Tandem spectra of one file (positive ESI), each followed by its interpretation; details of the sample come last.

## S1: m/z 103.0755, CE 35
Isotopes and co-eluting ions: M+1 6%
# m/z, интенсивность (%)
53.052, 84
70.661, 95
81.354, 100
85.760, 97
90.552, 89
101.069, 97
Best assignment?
The ion is C5H11O2+. A better scan would help confirm this. Much of the strong signal is not assigned to this ion. It comes off at 6.5 min.

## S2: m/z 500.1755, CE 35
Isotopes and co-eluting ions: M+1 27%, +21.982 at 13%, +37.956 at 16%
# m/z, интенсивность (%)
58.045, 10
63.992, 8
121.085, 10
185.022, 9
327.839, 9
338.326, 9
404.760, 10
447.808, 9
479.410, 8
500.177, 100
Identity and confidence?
The ion is C18H31KN5O9+. This ion alone may not settle the call. It comes off at 6.5 min.

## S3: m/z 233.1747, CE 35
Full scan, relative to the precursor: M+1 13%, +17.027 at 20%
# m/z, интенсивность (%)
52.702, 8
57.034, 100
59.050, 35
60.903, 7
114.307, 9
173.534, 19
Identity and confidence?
The ion is C12H25O4+. It comes off at 6.4 min.
Structure candidates, most likely first: Tetrapropylene glycol, CC(O)COC(C)COC(C)COC(C)CO as [M+H-H2O]+ (0.04) | 3-[3-(3-prop-2-enoxypropoxy)propoxy]propan-1-ol, C=CCOCCCOCCCOCCCO as [M+H]+ (0.03) | CC=COC(C)COCC(C)OCC(C)O as [M+H]+ (in silico) (0.03) | not listed (0.90)
Peak formulas, by exact mass: 59.050 = C3H7O+ | 57.034 = C3H5O+

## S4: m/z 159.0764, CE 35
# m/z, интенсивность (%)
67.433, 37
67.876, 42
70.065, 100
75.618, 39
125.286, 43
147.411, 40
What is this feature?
The ion is C6H11N2O3+. This ion alone may not settle the call. Much of the strong signal is not assigned to this ion. The spectrum may be mixed. It comes off at 6.4 min.

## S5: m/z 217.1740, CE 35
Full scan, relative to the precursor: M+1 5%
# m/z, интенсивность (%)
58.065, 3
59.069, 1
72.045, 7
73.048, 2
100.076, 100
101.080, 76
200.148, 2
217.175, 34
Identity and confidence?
Tentatively N-[3-(3-acetamidopropylamino)propyl]acetamide, CC(=O)NCCCNCCCNC(C)=O (C10H21N3O2, [M+H]+). What was isolated is the M+1 isotope of that ion. It comes off at 6.5 min.

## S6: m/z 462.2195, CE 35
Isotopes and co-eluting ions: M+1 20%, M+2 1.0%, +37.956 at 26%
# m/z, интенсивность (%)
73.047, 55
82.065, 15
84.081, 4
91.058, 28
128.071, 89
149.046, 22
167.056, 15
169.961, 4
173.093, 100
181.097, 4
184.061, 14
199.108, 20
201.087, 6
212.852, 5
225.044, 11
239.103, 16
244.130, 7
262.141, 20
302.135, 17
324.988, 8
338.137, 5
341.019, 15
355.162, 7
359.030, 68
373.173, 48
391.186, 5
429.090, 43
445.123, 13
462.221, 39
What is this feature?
Tentatively Ala-gamma-Glu-meso-Dap-Ala, CC(N)C(=O)NC(CCC(=O)NC(CCCC(N)C(=O)O)C(=O)NC(C)C(=O)O)C(=O)O or a related isomer (C18H31N5O9, [M+H]+). Class: Carboxylic acids and derivatives. It comes off at 6.4 min.
Structure candidates for C18H31N5O9 [M+H]+, most likely first: Ala-gamma-Glu-meso-Dap-Ala, CC(N)C(=O)NC(CCC(=O)NC(CCCC(N)C(=O)O)C(=O)NC(C)C(=O)O)C(=O)O (0.67) | not listed (0.33)
Peak formulas, by exact mass: 462.221 = C18H32N5O9+ precursor | 373.173 = C15H25N4O7+ | 355.162 = C15H23N4O6+ | 338.137 = C15H20N3O6+ | 302.135 = C12H20N3O6+ | 262.141 = C10H20N3O5+ | 244.130 = C10H18N3O4+ | 239.103 = C11H15N2O4+ | 225.044 = C13H7NO3+• | 201.087 = C8H13N2O4+ | 199.108 = C9H15N2O3+ | 184.061 = C8H10NO4+ | 181.097 = C9H13N2O2+ | 173.093 = C7H13N2O3+ | 167.056 = C5H11O6+ | 128.071 = C6H10NO2+ | 84.081 = C5H10N+ | 82.065 = C5H8N+

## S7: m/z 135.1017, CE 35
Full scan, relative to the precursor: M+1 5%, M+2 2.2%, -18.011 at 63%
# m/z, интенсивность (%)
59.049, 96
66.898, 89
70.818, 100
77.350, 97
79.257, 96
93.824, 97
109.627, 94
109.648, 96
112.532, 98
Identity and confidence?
The ion is C6H15O3+. A better scan would help confirm this. Much of the strong signal is not assigned to this ion. It comes off at 6.5 min.

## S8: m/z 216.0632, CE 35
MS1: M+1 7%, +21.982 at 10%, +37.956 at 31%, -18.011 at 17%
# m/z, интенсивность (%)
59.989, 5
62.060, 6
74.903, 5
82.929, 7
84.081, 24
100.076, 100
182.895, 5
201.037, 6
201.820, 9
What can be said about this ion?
Tentative composition C5H15NO6P+. It comes off at 6.5 min.
Structure candidates for C5H14NO6P [M+H]+, most likely first: glycerylphosphorylethanolamine, O=P(O)(O)N(CCO)CC(O)CO (0.30) | not listed (0.70)
Peak formulas, by exact mass: 100.076 = C5H10NO+ | 84.081 = C5H10N+ | 62.060 = C2H8NO+

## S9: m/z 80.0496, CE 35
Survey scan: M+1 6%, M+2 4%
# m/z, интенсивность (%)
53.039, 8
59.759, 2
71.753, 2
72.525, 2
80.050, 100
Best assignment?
The ion is C5H6N+. A better scan would help confirm this. It comes off at 6.5 min.
Peak formulas, by exact mass: 80.050 = C5H6N+ precursor | 53.039 = C4H5+

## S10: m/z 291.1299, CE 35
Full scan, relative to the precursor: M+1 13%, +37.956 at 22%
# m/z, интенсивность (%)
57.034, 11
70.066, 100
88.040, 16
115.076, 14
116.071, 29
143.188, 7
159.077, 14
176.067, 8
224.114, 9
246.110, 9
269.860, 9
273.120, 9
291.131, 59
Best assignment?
Tentatively Argininosuccinic acid, N=C(NCCCC(N)C(=O)O)NC(CC(=O)O)C(=O)O or a related isomer (C10H18N4O6, [M+H]+). Class: Carboxylic acids and derivatives. It comes off at 6.5 min.
Structure candidates for C10H18N4O6 [M+H]+, most likely first: Argininosuccinic acid, N=C(NCCCC(N)C(=O)O)NC(CC(=O)O)C(=O)O (0.44) | not listed (0.56)
Peak formulas, by exact mass: 291.131 = C10H19N4O6+ precursor | 273.120 = C10H17N4O5+ | 246.110 = C9H16N3O5+ | 224.114 = C8H18NO6+ | 176.067 = C5H10N3O4+ | 159.077 = C6H11N2O3+ | 116.071 = C5H10NO2+ | 115.076 = C6H11O2+ | 88.040 = C3H6NO2+ | 70.066 = C4H8N+ | 57.034 = C3H5O+

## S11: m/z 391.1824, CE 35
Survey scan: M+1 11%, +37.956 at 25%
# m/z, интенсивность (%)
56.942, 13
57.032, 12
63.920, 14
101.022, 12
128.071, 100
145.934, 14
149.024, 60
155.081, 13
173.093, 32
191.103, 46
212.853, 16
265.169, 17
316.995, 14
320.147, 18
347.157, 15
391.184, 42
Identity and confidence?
Likely formula C15H26N4O8 ([M+H]+, ion C15H27N4O8+). It comes off at 6.5 min.
Structure candidates for C15H26N4O8 [M+H]+, most likely first: alanyl-gamma-glutamyl-meso-diaminopimelic acid, CC(N)C(=O)NC(CCC(=O)NC(CCCC(N)C(=O)O)C(=O)O)C(=O)O (0.43) | CC(N)C(=O)NC(CCC(=O)O)C(=O)NC(CCCC(N)C(=O)O)C(=O)O (0.06) | not listed (0.51)
Peak formulas, by exact mass: 391.184 = C15H27N4O8+ precursor | 347.157 = C13H23N4O7+ | 320.147 = C12H22N3O7+ | 191.103 = C7H15N2O4+ | 173.093 = C7H13N2O3+ | 149.024 = C8H5O3+ | 128.071 = C6H10NO2+

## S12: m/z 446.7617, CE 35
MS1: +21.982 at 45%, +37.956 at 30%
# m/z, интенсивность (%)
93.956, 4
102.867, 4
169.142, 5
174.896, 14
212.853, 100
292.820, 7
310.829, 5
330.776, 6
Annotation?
Reads as inorganic or metal-containing ion. It comes off at 6.5 min.

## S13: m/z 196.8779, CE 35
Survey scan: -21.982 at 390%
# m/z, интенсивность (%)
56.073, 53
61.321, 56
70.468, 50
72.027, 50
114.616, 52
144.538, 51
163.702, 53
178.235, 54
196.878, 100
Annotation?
Reads as inorganic or metal-containing ion. A better scan would help confirm this. It comes off at 6.5 min.

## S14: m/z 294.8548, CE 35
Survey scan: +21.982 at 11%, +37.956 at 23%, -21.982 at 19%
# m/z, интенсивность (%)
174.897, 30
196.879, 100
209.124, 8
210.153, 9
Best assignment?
Reads as inorganic or metal-containing ion. A better scan would help confirm this. It comes off at 6.5 min.

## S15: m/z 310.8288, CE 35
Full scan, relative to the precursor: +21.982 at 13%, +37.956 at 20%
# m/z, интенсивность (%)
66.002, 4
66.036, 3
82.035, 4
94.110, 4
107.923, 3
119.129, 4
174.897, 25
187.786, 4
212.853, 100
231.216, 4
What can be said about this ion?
Reads as inorganic or metal-containing ion. It comes off at 6.5 min.

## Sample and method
Organism: Vibrio cholerae
Instrument: Thermo Fusion Orbitrap
Sample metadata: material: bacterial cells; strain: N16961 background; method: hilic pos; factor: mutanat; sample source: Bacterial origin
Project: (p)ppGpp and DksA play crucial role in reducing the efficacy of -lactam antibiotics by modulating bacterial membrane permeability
